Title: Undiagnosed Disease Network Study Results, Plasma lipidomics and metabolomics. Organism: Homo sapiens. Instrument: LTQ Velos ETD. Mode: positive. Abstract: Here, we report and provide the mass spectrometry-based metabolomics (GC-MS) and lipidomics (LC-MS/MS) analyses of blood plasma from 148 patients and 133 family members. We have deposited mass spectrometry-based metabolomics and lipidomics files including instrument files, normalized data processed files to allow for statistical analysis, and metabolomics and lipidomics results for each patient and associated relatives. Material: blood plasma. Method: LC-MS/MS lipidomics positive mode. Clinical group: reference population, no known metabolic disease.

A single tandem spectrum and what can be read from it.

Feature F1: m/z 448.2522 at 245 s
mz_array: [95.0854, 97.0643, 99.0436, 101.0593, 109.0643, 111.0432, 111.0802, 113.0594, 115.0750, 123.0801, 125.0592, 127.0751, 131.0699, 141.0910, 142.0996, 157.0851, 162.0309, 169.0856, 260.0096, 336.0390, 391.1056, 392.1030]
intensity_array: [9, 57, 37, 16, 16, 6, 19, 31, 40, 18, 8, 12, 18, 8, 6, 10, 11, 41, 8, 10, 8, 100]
annotation: ["C7H11+", "C6H9O+", "C5H7O2+", "C5H9O2+", "C7H9O+", "C6H7O2+", "C7H11O+", "C6H9O2+", "C6H11O2+", "C8H11O+", "C7H9O2+", "C7H11O2+", "C6H11O3+", "C8H13O2+", null, "C8H13O3+", "C9H6O3+•", "C9H13O3+", null, null, null, null]
What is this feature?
Ion formula probably C21H38NO9+. This ion alone may not settle the call. (p = 0.50)
